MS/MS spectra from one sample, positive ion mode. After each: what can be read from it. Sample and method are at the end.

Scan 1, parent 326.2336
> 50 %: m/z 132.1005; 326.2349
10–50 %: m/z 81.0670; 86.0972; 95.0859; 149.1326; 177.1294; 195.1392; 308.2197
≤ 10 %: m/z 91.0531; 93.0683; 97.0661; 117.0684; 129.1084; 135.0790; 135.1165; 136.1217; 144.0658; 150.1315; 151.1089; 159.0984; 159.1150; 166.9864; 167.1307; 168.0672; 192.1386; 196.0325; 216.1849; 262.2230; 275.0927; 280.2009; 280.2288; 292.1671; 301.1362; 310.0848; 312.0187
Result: Ion C18H32NO4+, likely [M+H]+ of C18H31NO4; structure open. Retention time: 248 s.
Chance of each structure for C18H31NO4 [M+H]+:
N-<9,10-dihydrojasmonoyl>-(S)-isoleucine, CCCCCC1C(=O)CCC1CC(=O)NC(C(=O)O)C(C)CC (0.19)
other (0.81)
Peak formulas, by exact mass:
m/z 326.2349 C18H32NO4+ precursor
m/z 308.2197 C18H30NO3+ (H2O lost)
m/z 280.2288 C17H30NO2+ (CH2O2 lost)
m/z 192.1386 C12H18NO+ (C6H14O3 lost)
m/z 149.1326 C11H17+ (C7H15NO4 lost)
m/z 144.0658 C6H10NO3+ (C12H22O lost)
m/z 135.1165 C10H15+ (C8H17NO4 lost)
m/z 135.0790 C9H11O+ (C9H21NO3 lost)
m/z 132.1005 C6H14NO2+ (C12H18O2 lost)
m/z 117.0684 C9H9+
m/z 95.0859 C7H11+
m/z 91.0531 C7H7+
m/z 86.0972 C5H12N+

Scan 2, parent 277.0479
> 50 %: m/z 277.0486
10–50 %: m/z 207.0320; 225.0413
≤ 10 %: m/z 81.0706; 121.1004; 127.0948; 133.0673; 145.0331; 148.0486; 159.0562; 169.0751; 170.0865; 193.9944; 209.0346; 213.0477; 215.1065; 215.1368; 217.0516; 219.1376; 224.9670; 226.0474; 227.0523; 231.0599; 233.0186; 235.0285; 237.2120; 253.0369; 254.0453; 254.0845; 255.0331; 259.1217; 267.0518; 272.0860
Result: The ion is C15H10NaO4+. Another ion of the same compound would help confirm this. Retention time: 198 s.

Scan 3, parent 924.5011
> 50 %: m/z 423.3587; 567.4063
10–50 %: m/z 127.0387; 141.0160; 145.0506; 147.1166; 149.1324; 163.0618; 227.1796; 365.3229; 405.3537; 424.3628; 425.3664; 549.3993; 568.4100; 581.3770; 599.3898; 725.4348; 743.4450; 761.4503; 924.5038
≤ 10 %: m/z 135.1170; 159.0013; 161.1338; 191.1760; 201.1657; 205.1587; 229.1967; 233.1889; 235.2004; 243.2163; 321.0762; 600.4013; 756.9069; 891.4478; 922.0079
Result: Small ions: 149.1324 C11H17+, 147.1166 C11H15+, 135.1170 C10H15+. Retention time: 306 s.

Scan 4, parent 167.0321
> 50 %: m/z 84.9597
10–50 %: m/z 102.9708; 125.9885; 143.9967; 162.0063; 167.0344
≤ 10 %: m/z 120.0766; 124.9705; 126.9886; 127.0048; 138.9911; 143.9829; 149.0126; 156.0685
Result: Reads as inorganic or metal-containing ion. Retention time: 61 s.

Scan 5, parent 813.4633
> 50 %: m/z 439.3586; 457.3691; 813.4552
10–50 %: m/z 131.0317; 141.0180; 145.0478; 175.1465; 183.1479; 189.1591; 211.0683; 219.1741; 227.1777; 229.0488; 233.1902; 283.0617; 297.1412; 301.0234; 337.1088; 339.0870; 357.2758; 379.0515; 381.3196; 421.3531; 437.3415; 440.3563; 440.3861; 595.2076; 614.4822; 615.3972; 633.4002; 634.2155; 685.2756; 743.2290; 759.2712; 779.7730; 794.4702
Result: Tentative composition C42H69O15+. Retention time: 266 s.
Chance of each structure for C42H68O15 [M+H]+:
Kudzusaponin SA1, CC1(C)CC2C3=CCC4C5(C)CCC(OC6OC(C(=O)O)C(O)C(O)C6OC6OC(CO)C(O)C(O)C6O)C(C)(CO)C5CCC4(C)C3(C)CCC2(C)C(O)C1O (0.14)
other (0.86)
Peak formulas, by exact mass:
m/z 813.4552 C42H69O15+ precursor
m/z 633.4002 C36H57O9+ (C6H12O6 lost)
m/z 615.3972 C29H59O13+ (C13H10O2 lost)
m/z 457.3691 C30H49O3+
m/z 439.3586 C30H47O2+
m/z 437.3415 C30H45O2+
m/z 421.3531 C23H49O6+
m/z 357.2758 C24H37O2+
m/z 339.0870 C19H15O6+
m/z 337.1088 C20H17O5+
m/z 283.0617 C16H11O5+
m/z 233.1902 C16H25O+
m/z 229.0488 C13H9O4+
m/z 227.1777 C17H23+
m/z 219.1741 C15H23O+
m/z 175.1465 C13H19+
m/z 141.0180 C6H5O4+

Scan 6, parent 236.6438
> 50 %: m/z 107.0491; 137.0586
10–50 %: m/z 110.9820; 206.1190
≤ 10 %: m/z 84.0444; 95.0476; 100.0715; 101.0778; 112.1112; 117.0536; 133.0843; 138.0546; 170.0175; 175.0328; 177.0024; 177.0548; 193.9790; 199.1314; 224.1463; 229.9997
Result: Unknown. Retention time: 160 s.

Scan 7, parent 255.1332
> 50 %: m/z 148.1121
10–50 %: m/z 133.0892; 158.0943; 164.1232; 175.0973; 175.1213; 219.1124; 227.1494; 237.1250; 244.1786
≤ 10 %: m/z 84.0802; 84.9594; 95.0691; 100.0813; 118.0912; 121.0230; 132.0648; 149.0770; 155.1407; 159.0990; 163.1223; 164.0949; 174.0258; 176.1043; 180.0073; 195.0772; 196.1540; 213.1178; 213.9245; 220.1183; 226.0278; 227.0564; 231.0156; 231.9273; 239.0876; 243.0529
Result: Tentatively pyrraline, NC(CCCCn1c(C=O)ccc1CO)C(=O)O or a related isomer (C12H18N2O4, [M+H]+). Retention time: 44 s.
Chance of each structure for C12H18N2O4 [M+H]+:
pyrraline, NC(CCCCn1c(C=O)ccc1CO)C(=O)O (0.43)
other (0.57)
Peak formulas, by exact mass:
m/z 219.1124 C12H15N2O2+ (2 H2O lost)
m/z 195.0772 C9H11N2O3+ (C3H8O lost)
m/z 175.1213 C11H15N2+ (CH4O4 lost)
m/z 175.0973 C8H15O4+ (C4H4N2 lost)
m/z 163.1223 C10H15N2+ (C2H4O4 lost)
m/z 148.1121 C10H14N+ (C2H5NO4 lost)
m/z 132.0648 C5H10NO3+ (C7H9NO lost)
m/z 121.0230 C2H5N2O4+ (C10H14 lost)
m/z 84.0802 C5H10N+ (C7H9NO4 lost)

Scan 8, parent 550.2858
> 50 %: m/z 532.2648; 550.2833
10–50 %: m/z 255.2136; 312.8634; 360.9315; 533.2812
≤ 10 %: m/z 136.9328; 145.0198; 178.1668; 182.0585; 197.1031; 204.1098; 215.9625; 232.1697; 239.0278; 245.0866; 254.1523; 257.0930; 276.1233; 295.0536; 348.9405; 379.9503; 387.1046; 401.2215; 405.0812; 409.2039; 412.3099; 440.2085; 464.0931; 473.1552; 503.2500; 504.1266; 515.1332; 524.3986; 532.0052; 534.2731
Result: Tentative composition C27H45NNaO7S+. Another ion of the same compound would help confirm this. Retention time: 195 s.

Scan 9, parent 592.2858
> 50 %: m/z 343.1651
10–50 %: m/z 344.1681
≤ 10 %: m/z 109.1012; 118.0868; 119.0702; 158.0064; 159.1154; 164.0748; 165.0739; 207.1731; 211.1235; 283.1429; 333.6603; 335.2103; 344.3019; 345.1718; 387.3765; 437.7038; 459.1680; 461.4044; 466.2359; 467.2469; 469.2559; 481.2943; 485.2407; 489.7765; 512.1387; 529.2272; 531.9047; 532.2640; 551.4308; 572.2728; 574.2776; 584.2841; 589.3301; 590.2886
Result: Ranked ion formulas (unconfirmed): C27H47NO11P+ (score 0.49, explains 79%); C29H42N3O10+ (score 0.13, explains 78%). Retention time: 232 s.

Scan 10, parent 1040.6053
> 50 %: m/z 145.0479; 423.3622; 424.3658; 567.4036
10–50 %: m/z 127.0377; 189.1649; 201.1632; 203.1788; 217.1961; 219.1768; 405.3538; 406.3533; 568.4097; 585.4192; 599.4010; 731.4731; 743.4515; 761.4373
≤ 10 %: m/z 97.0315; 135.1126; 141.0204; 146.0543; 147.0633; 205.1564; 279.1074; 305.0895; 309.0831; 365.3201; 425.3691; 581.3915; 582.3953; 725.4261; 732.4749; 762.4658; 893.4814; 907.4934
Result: No confident match or formula. Retention time: 302 s.

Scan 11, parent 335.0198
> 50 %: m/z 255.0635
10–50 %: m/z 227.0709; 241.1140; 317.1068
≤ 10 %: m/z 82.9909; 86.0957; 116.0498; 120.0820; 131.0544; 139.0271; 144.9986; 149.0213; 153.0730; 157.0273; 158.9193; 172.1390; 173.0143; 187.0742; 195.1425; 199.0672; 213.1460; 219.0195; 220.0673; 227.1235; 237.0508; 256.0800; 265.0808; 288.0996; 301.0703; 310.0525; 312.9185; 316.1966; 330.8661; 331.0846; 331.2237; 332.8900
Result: Tentative composition C15H11O7S+. A better scan would help confirm this. Retention time: 170 s.
Chance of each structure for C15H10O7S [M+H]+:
Daidzein 4'-sulfate, O=c1c(-c2ccc(OS(=O)(=O)O)cc2)coc2cc(O)ccc12 (0.11)
[3-(4-hydroxyphenyl)-4-oxochromen-7-yl] hydrogen sulfate, O=c1c(-c2ccc(O)cc2)coc2cc(OS(=O)(=O)O)ccc12 (0.04)
other (0.85)
Peak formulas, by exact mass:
m/z 255.0635 C15H11O4+ (SO3 lost)
m/z 227.0709 C14H11O3+ (CO4S lost)
m/z 187.0742 C12H11O2+ (C3O5S lost)

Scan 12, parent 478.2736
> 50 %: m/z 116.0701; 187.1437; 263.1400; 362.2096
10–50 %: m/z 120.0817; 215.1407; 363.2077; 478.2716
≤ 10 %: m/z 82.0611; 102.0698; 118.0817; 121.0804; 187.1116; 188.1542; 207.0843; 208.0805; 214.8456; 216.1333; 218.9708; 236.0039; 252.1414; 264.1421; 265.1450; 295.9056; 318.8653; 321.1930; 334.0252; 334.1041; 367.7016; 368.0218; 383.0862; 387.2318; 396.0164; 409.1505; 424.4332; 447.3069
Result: Small ions: 120.0817 C8H10N+, 116.0701 C5H10NO2+. Often a marker: 120.0817 (phenylalanine immonium); isomers are possible. Retention time: 174 s.

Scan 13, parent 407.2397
> 50 %: m/z 323.1974; 371.2152
10–50 %: m/z 86.0945; 127.0387; 164.1038; 196.1356; 212.1275; 230.1436; 245.1751; 339.2243; 353.2127; 366.0101; 389.2267; 390.2367; 407.2363
≤ 10 %: m/z 135.0711; 150.1259; 156.0656; 161.0268; 170.1138; 210.1132; 215.0901; 231.1433; 246.2038; 249.1983; 279.1918; 302.1205; 309.1034; 318.9021; 319.9929; 324.1926; 337.2032; 357.2334; 367.0970; 368.8443; 382.0538
Result: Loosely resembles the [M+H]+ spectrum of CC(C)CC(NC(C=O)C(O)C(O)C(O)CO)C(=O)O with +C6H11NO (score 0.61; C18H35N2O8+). Neutral losses: H2O to 389.2267, 2 H2O to 371.2152. Retention time: 120 s.

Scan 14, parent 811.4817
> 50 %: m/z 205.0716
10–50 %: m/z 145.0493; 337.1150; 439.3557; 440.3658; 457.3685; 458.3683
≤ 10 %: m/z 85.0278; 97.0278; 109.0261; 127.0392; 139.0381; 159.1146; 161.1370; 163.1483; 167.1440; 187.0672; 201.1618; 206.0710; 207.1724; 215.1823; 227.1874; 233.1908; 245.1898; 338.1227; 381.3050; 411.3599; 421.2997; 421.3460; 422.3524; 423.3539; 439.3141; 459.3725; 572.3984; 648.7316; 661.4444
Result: Ion C43H71O14+, likely [M+H]+ of C43H70O14; structure open. Retention time: 284 s.
Peak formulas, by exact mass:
m/z 457.3685 C30H49O3+
m/z 439.3557 C30H47O2+
m/z 421.3460 C30H45O+
m/z 337.1150 C13H21O10+
m/z 245.1898 C17H25O+
m/z 233.1908 C16H25O+
m/z 205.0716 C8H13O6+
m/z 201.1618 C15H21+
m/z 145.0493 C6H9O4+
m/z 139.0381 C7H7O3+
m/z 127.0392 C6H7O3+
m/z 97.0278 C5H5O2+
m/z 85.0278 C4H5O2+

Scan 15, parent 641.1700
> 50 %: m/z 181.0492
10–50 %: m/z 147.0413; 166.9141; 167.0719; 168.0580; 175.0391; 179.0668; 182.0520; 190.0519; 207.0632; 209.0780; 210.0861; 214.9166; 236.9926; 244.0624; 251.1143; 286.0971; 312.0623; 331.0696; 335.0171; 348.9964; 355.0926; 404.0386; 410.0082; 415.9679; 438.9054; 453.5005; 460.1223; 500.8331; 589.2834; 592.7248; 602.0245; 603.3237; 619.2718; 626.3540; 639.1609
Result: Tentative composition C28H33O17+. Retention time: 182 s.

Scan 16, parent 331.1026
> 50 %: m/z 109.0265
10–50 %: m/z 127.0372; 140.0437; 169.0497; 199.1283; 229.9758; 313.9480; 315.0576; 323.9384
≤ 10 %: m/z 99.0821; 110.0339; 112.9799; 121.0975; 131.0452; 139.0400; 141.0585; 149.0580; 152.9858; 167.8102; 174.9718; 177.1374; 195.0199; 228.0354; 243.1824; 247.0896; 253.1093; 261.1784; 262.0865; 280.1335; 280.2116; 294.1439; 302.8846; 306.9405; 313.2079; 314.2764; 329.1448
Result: Tentative composition C14H19O9+. Much of the strong signal is not assigned to this ion. Retention time: 256 s.

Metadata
Sample origin: Homo sapiens
Mass spectrometer: impact
This injection: clinical group: healthy; time: day 18; method: C18 reverse phase, ESI positive, Maxis Impact HD; material: feces; extract: ethanol-water (9:1)
Dataset: Malawi Legume Study
